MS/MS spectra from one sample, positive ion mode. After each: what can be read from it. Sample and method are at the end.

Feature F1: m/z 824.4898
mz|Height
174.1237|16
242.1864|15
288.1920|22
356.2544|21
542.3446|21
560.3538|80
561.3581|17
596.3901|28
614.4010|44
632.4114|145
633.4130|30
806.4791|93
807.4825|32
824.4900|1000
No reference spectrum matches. No formula scored well. Neutral losses: H2O to 806.4791. Low-mass fragments fit 174.1237 C7H16N3O2+. Retention time: 3.4 min.

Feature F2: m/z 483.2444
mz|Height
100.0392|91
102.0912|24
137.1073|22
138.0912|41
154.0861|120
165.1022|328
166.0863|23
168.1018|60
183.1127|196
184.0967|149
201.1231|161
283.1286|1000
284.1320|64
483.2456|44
Best ion formula, uncertain: C22H35N4O8+. Retention time: 3.6 min.
Peak formulas, by exact mass: m/z 100.0392 C4H6NO2+; m/z 138.0912 C8H12NO+; m/z 154.0861 C8H12NO2+; m/z 165.1022 C9H13N2O+; m/z 168.1018 C9H14NO2+; m/z 183.1127 C9H15N2O2+; m/z 184.0967 C9H14NO3+; m/z 201.1231 C9H17N2O3+; m/z 283.1286 C13H19N2O5+; m/z 483.2456 C22H35N4O8+ (precursor)

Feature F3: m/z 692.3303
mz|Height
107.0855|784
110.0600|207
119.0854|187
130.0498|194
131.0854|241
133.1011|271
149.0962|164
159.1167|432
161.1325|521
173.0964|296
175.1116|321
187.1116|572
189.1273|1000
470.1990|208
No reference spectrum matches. No formula scored well. Low-mass fragments fit 161.1325 C12H17+, 159.1167 C12H15+, 149.0962 C10H13O+, 133.1011 C10H13+, 131.0854 C10H11+, 130.0498 C5H8NO3+, 119.0854 C9H11+, 110.0600 C6H8NO+, 107.0855 C8H11+. Retention time: 3.7 min.

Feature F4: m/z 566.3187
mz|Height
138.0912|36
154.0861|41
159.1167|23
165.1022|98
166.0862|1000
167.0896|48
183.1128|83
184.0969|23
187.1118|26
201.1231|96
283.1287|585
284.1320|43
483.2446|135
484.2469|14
Best ion formula, uncertain: C27H44N5O8+. Another ion of the same compound would help confirm this. Retention time: 3.6 min.
Peak formulas, by exact mass: m/z 154.0861 C8H12NO2+; m/z 165.1022 C9H13N2O+; m/z 166.0862 C9H12NO2+; m/z 183.1128 C9H15N2O2+; m/z 201.1231 C9H17N2O3+; m/z 283.1287 C13H19N2O5+; m/z 483.2446 C22H35N4O8+ (loss of C5H9N)

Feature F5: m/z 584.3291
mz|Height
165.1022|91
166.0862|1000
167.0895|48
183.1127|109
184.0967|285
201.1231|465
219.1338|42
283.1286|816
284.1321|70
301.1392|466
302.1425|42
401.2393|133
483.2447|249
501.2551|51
C27H46N5O9+; most likely C27H45N5O9 as [M+H]+. No structure assigned. Retention time: 3.4 min.
Peak formulas, by exact mass: m/z 165.1022 C9H13N2O+; m/z 166.0862 C9H12NO2+; m/z 183.1127 C9H15N2O2+; m/z 184.0967 C9H14NO3+; m/z 201.1231 C9H17N2O3+; m/z 219.1338 C9H19N2O4+; m/z 283.1286 C13H19N2O5+; m/z 301.1392 C13H21N2O6+; m/z 401.2393 C18H33N4O6+; m/z 483.2447 C22H35N4O8+; m/z 501.2551 C22H37N4O9+ (loss of C5H9N)

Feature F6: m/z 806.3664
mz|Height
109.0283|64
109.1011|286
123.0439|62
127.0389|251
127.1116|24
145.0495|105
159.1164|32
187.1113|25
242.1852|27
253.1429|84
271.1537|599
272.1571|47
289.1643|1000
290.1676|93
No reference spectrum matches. No formula scored well. Low-mass fragments fit 145.0495 C6H9O4+, 127.0389 C6H7O3+, 123.0439 C7H7O2+, 109.1011 C8H13+, 109.0283 C6H5O2+. Retention time: 3.4 min.

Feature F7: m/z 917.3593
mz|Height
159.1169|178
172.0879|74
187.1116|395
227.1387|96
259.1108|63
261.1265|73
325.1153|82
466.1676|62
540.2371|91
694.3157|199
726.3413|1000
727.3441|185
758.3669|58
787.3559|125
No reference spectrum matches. No formula scored well. Low-mass fragments fit 159.1169 C12H15+. Retention time: 4.1 min.

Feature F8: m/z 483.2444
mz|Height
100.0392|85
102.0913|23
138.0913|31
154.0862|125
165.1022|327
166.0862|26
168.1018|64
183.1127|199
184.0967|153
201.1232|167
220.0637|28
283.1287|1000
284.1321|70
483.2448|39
Best ion formula, uncertain: C22H35N4O8+. Retention time: 3.4 min.
Peak formulas, by exact mass: m/z 100.0392 C4H6NO2+; m/z 154.0862 C8H12NO2+; m/z 165.1022 C9H13N2O+; m/z 168.1018 C9H14NO2+; m/z 183.1127 C9H15N2O2+; m/z 184.0967 C9H14NO3+; m/z 201.1232 C9H17N2O3+; m/z 283.1287 C13H19N2O5+; m/z 483.2448 C22H35N4O8+ (precursor)

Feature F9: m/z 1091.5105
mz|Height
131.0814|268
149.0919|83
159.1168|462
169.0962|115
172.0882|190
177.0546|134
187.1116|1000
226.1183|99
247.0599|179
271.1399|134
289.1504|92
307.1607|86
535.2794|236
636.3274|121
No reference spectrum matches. No formula scored well. Low-mass fragments fit 159.1168 C12H15+, 149.0919 C5H13N2O3+, 131.0814 C5H11N2O2+. Retention time: 3.9 min.

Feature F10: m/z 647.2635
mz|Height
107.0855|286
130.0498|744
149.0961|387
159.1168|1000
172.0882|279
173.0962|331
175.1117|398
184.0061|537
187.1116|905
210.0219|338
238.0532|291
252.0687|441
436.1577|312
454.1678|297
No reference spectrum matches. No formula scored well. Low-mass fragments fit 159.1168 C12H15+, 149.0961 C10H13O+, 130.0498 C5H8NO3+, 107.0855 C8H11+. Retention time: 4.0 min.

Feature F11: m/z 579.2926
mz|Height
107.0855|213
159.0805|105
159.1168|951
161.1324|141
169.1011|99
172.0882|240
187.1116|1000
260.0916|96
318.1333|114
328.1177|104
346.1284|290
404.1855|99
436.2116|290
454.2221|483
Best ion formula, uncertain: C29H43N2O10+. Retention time: 3.8 min.
Peak formulas, by exact mass: m/z 107.0855 C8H11+; m/z 159.0805 C11H11O+; m/z 159.1168 C12H15+; m/z 161.1324 C12H17+; m/z 169.1011 C13H13+; m/z 172.0882 C12H12O+•; m/z 187.1116 C13H15O+; m/z 260.0916 C14H14NO4+; m/z 318.1333 C17H20NO5+; m/z 328.1177 C18H18NO5+; m/z 346.1284 C18H20NO6+; m/z 436.2116 C26H30NO5+; m/z 454.2221 C26H32NO6+

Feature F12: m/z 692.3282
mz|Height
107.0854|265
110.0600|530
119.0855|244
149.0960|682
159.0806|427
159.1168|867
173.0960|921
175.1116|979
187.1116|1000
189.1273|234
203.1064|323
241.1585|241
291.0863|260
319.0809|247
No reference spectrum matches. Candidate ion formulas, none certain: C35H50NO13+, score 0.27. Low-mass fragments fit 159.1168 C12H15+, 149.0960 C10H13O+, 119.0855 C9H11+, 110.0600 C6H8NO+, 107.0854 C8H11+. Retention time: 3.7 min.

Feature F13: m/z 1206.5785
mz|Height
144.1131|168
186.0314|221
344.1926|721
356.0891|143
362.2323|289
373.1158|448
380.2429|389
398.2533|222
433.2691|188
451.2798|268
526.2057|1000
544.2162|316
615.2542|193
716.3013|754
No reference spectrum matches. No formula scored well. Low-mass fragments fit 144.1131 C6H14N3O+. Retention time: 3.6 min.

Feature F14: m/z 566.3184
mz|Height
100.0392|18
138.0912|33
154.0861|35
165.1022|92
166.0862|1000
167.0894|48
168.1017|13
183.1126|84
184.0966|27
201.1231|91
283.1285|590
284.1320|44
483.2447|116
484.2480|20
Best ion formula, uncertain: C27H44N5O8+. Another ion of the same compound would help confirm this. Retention time: 3.4 min.
Peak formulas, by exact mass: m/z 165.1022 C9H13N2O+; m/z 166.0862 C9H12NO2+; m/z 183.1126 C9H15N2O2+; m/z 201.1231 C9H17N2O3+; m/z 283.1285 C13H19N2O5+; m/z 483.2447 C22H35N4O8+ (loss of C5H9N)

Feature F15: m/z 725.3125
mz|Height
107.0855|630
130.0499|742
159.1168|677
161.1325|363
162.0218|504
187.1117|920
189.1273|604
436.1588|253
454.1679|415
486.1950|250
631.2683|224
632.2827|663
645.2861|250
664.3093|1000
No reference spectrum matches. No formula scored well. Low-mass fragments fit 161.1325 C12H17+, 159.1168 C12H15+, 130.0499 C5H8NO3+, 107.0855 C8H11+. Retention time: 3.9 min.

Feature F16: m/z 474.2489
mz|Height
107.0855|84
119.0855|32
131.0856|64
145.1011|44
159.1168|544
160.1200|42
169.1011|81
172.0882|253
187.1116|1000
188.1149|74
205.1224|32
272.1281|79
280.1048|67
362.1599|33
Best ion formula, uncertain: C26H36NO7+. Another ion of the same compound would help confirm this. Retention time: 4.1 min.
Peak formulas, by exact mass: m/z 107.0855 C8H11+; m/z 131.0856 C10H11+; m/z 145.1011 C11H13+; m/z 159.1168 C12H15+; m/z 169.1011 C13H13+; m/z 172.0882 C12H12O+•; m/z 187.1116 C13H15O+; m/z 272.1281 C16H18NO3+

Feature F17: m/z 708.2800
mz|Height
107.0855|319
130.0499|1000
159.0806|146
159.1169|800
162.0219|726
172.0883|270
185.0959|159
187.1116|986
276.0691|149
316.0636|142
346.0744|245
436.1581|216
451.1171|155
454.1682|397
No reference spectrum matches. No formula scored well. Low-mass fragments fit 159.1169 C12H15+, 130.0499 C5H8NO3+, 107.0855 C8H11+. Retention time: 3.9 min.

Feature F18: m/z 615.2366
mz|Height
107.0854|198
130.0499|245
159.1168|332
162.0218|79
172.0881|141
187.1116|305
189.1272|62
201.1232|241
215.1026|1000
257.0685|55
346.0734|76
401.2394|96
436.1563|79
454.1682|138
Best ion formula, uncertain: C31H39N2O9S+. Another ion of the same compound would help confirm this. Retention time: 4.1 min.
Peak formulas, by exact mass: m/z 107.0854 C8H11+; m/z 130.0499 C5H8NO3+; m/z 159.1168 C12H15+; m/z 162.0218 C5H8NO3S+; m/z 172.0881 C12H12O+•; m/z 187.1116 C13H15O+; m/z 189.1272 C13H17O+; m/z 201.1232 C9H17N2O3+; m/z 215.1026 C9H15N2O4+; m/z 257.0685 C8H17O7S+; m/z 346.0734 C17H16NO5S+; m/z 436.1563 C25H26NO4S+; m/z 454.1682 C25H28NO5S+

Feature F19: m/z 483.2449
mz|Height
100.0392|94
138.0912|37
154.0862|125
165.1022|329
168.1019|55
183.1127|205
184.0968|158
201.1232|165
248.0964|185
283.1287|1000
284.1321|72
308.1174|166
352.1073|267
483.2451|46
Best ion formula, uncertain: C22H35N4O8+. Retention time: 3.8 min.
Peak formulas, by exact mass: m/z 100.0392 C4H6NO2+; m/z 154.0862 C8H12NO2+; m/z 165.1022 C9H13N2O+; m/z 168.1019 C9H14NO2+; m/z 183.1127 C9H15N2O2+; m/z 184.0968 C9H14NO3+; m/z 201.1232 C9H17N2O3+; m/z 283.1287 C13H19N2O5+; m/z 483.2451 C22H35N4O8+ (precursor)

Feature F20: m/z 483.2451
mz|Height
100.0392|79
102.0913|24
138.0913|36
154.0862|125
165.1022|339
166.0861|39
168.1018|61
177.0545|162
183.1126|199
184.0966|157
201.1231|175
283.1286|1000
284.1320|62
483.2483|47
Best ion formula, uncertain: C22H35N4O8+. Retention time: 3.5 min.
Peak formulas, by exact mass: m/z 100.0392 C4H6NO2+; m/z 154.0862 C8H12NO2+; m/z 165.1022 C9H13N2O+; m/z 168.1018 C9H14NO2+; m/z 177.0545 C10H9O3+; m/z 183.1126 C9H15N2O2+; m/z 184.0966 C9H14NO3+; m/z 201.1231 C9H17N2O3+; m/z 283.1286 C13H19N2O5+; m/z 483.2483 C22H35N4O8+ (precursor)

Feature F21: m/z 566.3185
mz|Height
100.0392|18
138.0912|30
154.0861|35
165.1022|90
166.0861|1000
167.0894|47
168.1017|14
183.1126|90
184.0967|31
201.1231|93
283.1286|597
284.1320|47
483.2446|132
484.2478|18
C27H44N5O8+; most likely C27H40N4O8 as [M+NH4]+. No structure assigned. This scan alone may not settle the call. Retention time: 3.8 min.
Peak formulas, by exact mass: m/z 165.1022 C9H13N2O+; m/z 166.0861 C9H12NO2+; m/z 183.1126 C9H15N2O2+; m/z 201.1231 C9H17N2O3+; m/z 283.1286 C13H19N2O5+; m/z 483.2446 C22H35N4O8+ (loss of C5H9N)

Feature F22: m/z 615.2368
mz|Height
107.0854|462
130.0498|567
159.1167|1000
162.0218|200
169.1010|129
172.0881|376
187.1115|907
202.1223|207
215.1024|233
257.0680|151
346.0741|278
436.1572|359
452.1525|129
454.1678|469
Best ion formula, uncertain: C31H39N2O9S+. Another ion of the same compound would help confirm this. Retention time: 4.0 min.
Peak formulas, by exact mass: m/z 107.0854 C8H11+; m/z 130.0498 C5H8NO3+; m/z 159.1167 C12H15+; m/z 162.0218 C5H8NO3S+; m/z 169.1010 C13H13+; m/z 172.0881 C12H12O+•; m/z 187.1115 C13H15O+; m/z 202.1223 C13H16NO+; m/z 215.1024 C9H15N2O4+; m/z 346.0741 C17H16NO5S+; m/z 436.1572 C25H26NO4S+; m/z 452.1525 C25H26NO5S+; m/z 454.1678 C25H28NO5S+

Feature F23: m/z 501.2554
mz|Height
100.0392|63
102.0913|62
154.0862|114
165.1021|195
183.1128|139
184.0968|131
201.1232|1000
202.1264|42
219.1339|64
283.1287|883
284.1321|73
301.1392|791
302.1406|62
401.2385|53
C22H37N4O9+; most likely C22H36N4O9 as [M+H]+. No structure assigned. Retention time: 3.3 min.
Peak formulas, by exact mass: m/z 100.0392 C4H6NO2+; m/z 102.0913 C5H12NO+; m/z 154.0862 C8H12NO2+; m/z 165.1021 C9H13N2O+; m/z 183.1128 C9H15N2O2+; m/z 184.0968 C9H14NO3+; m/z 201.1232 C9H17N2O3+; m/z 219.1339 C9H19N2O4+; m/z 283.1287 C13H19N2O5+; m/z 301.1392 C13H21N2O6+; m/z 401.2385 C18H33N4O6+
Possible structures for C22H36N4O9 [M+H]+ (probability): O=C1CCC(=O)OC(=O)CCC(=O)N(O)CCCCCNC(=O)CCC(=O)N(O)CCCCCN1 (in silico), p=17%; not listed, p=83%

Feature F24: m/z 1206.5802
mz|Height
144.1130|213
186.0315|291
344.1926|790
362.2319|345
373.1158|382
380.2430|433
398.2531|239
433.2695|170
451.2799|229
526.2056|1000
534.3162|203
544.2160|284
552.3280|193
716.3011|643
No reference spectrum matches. No formula scored well. Low-mass fragments fit 144.1130 C6H14N3O+. Retention time: 3.5 min.

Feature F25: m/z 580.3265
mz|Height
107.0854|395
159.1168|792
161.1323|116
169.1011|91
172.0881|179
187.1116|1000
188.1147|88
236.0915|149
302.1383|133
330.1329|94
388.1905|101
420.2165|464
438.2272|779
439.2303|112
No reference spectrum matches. Candidate ion formulas, none certain: C34H46NO7+, score 0.78. Under C34H46NO7+: fragments: 438.2272 C26H32NO5+, 420.2165 C26H30NO4+, 388.1905 C25H26NO3+, 330.1329 C18H20NO5+, 302.1383 C17H20NO4+, 236.0915 C12H14NO4+, 187.1116 C13H15O+, 169.1011 C13H13+, 161.1323 C12H17+, 159.1168 C12H15+, 107.0854 C8H11+. Retention time: 4.1 min.

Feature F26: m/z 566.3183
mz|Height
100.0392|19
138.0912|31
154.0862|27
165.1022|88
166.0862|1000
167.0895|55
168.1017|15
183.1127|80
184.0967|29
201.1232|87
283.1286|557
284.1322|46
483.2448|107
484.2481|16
C27H44N5O8+; most likely C27H40N4O8 as [M+NH4]+. No structure assigned. This scan alone may not settle the call. Retention time: 3.9 min.
Peak formulas, by exact mass: m/z 165.1022 C9H13N2O+; m/z 166.0862 C9H12NO2+; m/z 183.1127 C9H15N2O2+; m/z 201.1232 C9H17N2O3+; m/z 283.1286 C13H19N2O5+; m/z 483.2448 C22H35N4O8+ (loss of C5H9N)

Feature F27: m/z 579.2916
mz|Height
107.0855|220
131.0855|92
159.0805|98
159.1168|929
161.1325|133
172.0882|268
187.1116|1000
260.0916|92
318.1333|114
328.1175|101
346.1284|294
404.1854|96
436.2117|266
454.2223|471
Best ion formula, uncertain: C29H43N2O10+. Retention time: 3.9 min.
Peak formulas, by exact mass: m/z 107.0855 C8H11+; m/z 131.0855 C10H11+; m/z 159.0805 C11H11O+; m/z 159.1168 C12H15+; m/z 161.1325 C12H17+; m/z 172.0882 C12H12O+•; m/z 187.1116 C13H15O+; m/z 260.0916 C14H14NO4+; m/z 318.1333 C17H20NO5+; m/z 328.1175 C18H18NO5+; m/z 346.1284 C18H20NO6+; m/z 436.2117 C26H30NO5+; m/z 454.2223 C26H32NO6+

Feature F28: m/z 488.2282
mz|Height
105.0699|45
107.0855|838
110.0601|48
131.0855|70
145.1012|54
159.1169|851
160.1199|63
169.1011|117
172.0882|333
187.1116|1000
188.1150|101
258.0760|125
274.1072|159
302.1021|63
Best ion formula, uncertain: C26H34NO8+. Retention time: 4.1 min.
Peak formulas, by exact mass: m/z 105.0699 C8H9+; m/z 107.0855 C8H11+; m/z 110.0601 C6H8NO+; m/z 131.0855 C10H11+; m/z 145.1012 C11H13+; m/z 159.1169 C12H15+; m/z 169.1011 C13H13+; m/z 172.0882 C12H12O+•; m/z 187.1116 C13H15O+; m/z 258.0760 C14H12NO4+; m/z 274.1072 C15H16NO4+; m/z 302.1021 C16H16NO5+

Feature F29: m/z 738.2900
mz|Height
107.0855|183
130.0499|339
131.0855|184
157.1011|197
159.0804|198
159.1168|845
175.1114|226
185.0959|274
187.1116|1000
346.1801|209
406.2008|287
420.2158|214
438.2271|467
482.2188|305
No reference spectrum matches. No formula scored well. Low-mass fragments fit 159.1168 C12H15+, 157.1011 C12H13+, 131.0855 C10H11+, 130.0499 C5H8NO3+, 107.0855 C8H11+. Retention time: 3.6 min.

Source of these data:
Source: Streptomyces sp.
Instrument: Q Exactive
Time: 14 days
Medium: ISP-2 agar
Material: culture extract
Method: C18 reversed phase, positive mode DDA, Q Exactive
Extract: methanol
Study: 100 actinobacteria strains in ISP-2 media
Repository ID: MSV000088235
